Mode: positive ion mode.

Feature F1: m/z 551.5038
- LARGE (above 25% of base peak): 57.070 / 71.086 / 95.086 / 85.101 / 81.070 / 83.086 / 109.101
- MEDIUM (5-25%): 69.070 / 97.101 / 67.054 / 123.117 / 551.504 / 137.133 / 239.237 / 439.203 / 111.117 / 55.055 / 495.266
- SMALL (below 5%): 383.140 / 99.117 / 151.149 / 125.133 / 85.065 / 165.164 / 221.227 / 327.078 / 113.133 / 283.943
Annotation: Ion formula probably C35H67O4+. Eluted at 24.4 min.
Peak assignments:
- 551.504 = C35H67O4+ (precursor)
- 239.237 = C16H31O+
- 137.133 = C10H17+
- 123.117 = C9H15+
- 111.117 = C8H15+
- 109.101 = C8H13+
- 97.101 = C7H13+
- 95.086 = C7H11+
- 85.101 = C6H13+
- 83.086 = C6H11+
- 81.070 = C6H9+
- 71.086 = C5H11+
- 69.070 = C5H9+
- 67.054 = C5H7+
- 57.070 = C4H9+
- 55.055 = C4H7+

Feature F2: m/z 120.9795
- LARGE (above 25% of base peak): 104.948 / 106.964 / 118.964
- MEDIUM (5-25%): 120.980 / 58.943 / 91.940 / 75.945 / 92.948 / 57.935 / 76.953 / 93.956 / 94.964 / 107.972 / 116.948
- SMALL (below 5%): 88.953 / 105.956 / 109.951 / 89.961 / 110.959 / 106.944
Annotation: Reads as inorganic or metal-containing ion. Confidence 0.80. Eluted at 24.4 min.

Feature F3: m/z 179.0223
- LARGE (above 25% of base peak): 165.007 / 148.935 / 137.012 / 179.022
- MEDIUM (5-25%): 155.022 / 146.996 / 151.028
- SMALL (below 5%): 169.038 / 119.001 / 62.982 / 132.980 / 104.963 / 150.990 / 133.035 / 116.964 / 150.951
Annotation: Likely calcium adduct ion: CaC4H11O5+. Confidence 0.91. Eluted at 24.4 min.

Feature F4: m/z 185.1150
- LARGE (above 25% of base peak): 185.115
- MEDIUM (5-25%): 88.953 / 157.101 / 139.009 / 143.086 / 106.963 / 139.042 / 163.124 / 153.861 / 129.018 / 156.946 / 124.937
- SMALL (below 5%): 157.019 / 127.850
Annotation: Unassigned. Eluted at 24.4 min.

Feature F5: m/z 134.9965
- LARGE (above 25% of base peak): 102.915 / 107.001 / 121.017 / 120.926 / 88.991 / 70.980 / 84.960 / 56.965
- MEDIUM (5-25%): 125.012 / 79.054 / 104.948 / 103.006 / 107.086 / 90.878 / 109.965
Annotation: Likely calcium adduct ion: CaC2H7O4+. Confidence 0.77. Eluted at 24.4 min.

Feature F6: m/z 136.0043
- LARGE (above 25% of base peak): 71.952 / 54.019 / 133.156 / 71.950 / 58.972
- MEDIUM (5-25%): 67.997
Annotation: Reads as inorganic or metal-containing ion. This scan alone may not settle the call. Confidence 0.78. Eluted at 24.4 min.

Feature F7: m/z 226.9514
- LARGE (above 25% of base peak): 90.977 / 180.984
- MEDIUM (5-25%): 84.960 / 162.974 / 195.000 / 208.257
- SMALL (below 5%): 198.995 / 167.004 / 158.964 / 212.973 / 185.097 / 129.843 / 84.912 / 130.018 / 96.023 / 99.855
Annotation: Reads as inorganic or metal-containing ion. Confidence 0.80. Eluted at 24.5 min.

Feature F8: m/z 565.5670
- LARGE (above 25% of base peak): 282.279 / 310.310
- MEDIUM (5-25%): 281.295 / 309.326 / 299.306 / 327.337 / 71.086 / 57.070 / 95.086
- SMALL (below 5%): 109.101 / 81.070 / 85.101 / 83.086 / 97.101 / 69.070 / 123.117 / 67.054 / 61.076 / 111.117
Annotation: Likely N-[2-(hexadecanoylamino)ethyl]octadecanamide, CCCCCCCCCCCCCCCCCC(=O)NCCNC(=O)CCCCCCCCCCCCCCC or a close isomer (C36H72N2O2, [M+H]+). Confidence 0.72. Eluted at 24.5 min.
Candidates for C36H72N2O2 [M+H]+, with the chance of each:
- N-[2-(hexadecanoylamino)ethyl]octadecanamide, CCCCCCCCCCCCCCCCCC(=O)NCCNC(=O)CCCCCCCCCCCCCCC: 72%
- not listed: 28%
Peak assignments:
- 327.337 = C20H43N2O+
- 310.310 = C20H40NO+
- 309.326 = C20H41N2+
- 299.306 = C18H39N2O+
- 282.279 = C18H36NO+
- 281.295 = C18H37N2+
- 109.101 = C8H13+
- 95.086 = C7H11+
- 85.101 = C6H13+
- 81.070 = C6H9+
- 71.086 = C5H11+
- 57.070 = C4H9+

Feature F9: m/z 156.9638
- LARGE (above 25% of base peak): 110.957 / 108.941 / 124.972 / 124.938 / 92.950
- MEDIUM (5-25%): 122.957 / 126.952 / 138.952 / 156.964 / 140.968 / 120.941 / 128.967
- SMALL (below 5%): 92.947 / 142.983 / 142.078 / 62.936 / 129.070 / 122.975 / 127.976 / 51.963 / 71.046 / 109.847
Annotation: Reads as inorganic or metal-containing ion. Confidence 0.80. Eluted at 24.5 min.

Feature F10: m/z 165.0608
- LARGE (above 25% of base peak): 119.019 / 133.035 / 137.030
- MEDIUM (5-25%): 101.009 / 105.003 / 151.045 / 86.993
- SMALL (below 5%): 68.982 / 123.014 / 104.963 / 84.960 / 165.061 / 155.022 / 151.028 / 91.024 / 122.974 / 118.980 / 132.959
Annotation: Likely magnesium adduct ion: MgC4H13O5+. Confidence 0.94. Eluted at 24.5 min.

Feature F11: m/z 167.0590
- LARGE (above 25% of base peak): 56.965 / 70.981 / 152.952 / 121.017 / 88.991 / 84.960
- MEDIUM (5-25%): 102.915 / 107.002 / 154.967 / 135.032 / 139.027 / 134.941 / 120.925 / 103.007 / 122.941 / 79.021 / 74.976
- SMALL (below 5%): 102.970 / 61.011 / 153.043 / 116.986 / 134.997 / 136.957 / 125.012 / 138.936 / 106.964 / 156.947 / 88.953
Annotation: Losses from the precursor: C2H4 to 139.027, CH4O to 135.032, C2H6O to 121.017. Eluted at 24.5 min.

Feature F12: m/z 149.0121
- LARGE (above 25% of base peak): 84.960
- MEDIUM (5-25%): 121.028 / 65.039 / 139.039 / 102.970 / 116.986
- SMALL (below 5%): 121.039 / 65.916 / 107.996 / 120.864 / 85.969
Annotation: Likely calcium adduct ion: CaC3H9O4+. Confidence 0.96. Eluted at 24.5 min.

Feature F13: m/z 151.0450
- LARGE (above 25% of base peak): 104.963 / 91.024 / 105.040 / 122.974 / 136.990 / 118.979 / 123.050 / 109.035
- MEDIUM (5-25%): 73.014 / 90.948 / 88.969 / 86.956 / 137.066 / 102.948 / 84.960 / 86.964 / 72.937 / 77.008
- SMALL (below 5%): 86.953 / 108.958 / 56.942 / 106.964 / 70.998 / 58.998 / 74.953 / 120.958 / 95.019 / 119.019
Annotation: Losses from the precursor: CO to 123.050, C2H2O to 109.035, CH2O2 to 105.040, C2H4O2 to 91.024. Eluted at 24.5 min.

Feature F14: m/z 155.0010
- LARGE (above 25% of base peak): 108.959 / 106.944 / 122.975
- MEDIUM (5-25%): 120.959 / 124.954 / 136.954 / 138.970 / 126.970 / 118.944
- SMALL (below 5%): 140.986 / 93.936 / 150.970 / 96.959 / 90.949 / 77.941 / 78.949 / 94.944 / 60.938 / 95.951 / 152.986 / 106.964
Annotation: Losses from the precursor: CH4O to 122.975, C2H6O to 108.959. Eluted at 24.5 min.

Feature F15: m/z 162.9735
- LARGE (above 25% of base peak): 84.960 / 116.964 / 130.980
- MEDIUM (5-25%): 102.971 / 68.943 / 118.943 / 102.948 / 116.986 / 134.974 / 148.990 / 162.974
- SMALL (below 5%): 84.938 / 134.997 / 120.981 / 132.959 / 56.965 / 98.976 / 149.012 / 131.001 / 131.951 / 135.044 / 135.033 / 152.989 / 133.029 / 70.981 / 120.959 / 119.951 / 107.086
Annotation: Reads as inorganic or metal-containing ion. Confidence 0.80. Eluted at 24.5 min.

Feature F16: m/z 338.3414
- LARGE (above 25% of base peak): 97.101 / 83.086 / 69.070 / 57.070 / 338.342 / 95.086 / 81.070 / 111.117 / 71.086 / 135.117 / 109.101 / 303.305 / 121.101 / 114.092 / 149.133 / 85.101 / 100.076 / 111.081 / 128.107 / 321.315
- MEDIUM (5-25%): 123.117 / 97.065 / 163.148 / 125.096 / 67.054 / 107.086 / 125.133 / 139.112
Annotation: C22H44NO+; most likely C22H43NO as [M+H]+. No structure assigned. Class: Fatty Acyls. Confidence 0.95. Eluted at 24.5 min.
Peak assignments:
- 338.342 = C22H44NO+ (precursor)
- 321.315 = C22H41O+ (loss of NH3)
- 303.305 = C22H39+ (loss of H2O + NH3)
- 163.148 = C12H19+
- 149.133 = C11H17+
- 139.112 = C9H15O+
- 135.117 = C10H15+
- 128.107 = C7H14NO+
- 125.133 = C9H17+
- 125.096 = C8H13O+
- 123.117 = C9H15+
- 121.101 = C9H13+
- 114.092 = C6H12NO+
- 111.117 = C8H15+
- 111.081 = C7H11O+
- 109.101 = C8H13+
- 107.086 = C8H11+
- 100.076 = C5H10NO+
- 97.101 = C7H13+
- 97.065 = C6H9O+
- 95.086 = C7H11+
- 85.101 = C6H13+
- 83.086 = C6H11+
- 81.070 = C6H9+
- 71.086 = C5H11+
- 69.070 = C5H9+
- 67.054 = C5H7+
- 57.070 = C4H9+

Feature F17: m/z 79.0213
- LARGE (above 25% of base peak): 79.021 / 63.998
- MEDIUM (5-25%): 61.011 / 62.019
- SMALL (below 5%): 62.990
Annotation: Dimethyl sulfoxide, C[S+](C)[O-]; C2H6OS, [M+H]+. No standard was run. Confidence 0.90. Eluted at 24.5 min.
Candidates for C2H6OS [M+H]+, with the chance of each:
- Dimethyl sulfoxide, C[S+](C)[O-]: 90%
- not listed: 10%
Peak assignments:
- 79.021 = C2H7OS+ (precursor)
- 61.011 = C2H5S+ (loss of H2O)

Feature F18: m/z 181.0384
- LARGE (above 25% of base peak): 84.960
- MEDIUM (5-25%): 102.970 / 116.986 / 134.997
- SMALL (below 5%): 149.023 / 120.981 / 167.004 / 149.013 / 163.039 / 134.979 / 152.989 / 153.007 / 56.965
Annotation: Reads as inorganic or metal-containing ion. Confidence 0.80. Eluted at 24.5 min.

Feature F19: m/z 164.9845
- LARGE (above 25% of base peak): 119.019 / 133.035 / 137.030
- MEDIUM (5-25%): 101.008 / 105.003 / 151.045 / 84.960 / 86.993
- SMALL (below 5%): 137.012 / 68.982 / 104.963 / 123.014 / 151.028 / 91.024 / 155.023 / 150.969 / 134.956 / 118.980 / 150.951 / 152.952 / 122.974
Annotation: Reads as inorganic or metal-containing ion. This scan alone may not settle the call. Confidence 0.78. Eluted at 24.5 min.

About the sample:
Mass spectrometer: Q Exactive HF
Preparation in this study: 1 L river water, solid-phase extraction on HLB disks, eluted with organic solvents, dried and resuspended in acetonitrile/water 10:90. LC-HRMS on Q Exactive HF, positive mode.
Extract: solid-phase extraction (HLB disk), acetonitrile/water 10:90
Method: LC-HRMS Q Exactive HF, positive mode
Setting: river, Luxembourg monitoring
Material: river surface water
Dataset: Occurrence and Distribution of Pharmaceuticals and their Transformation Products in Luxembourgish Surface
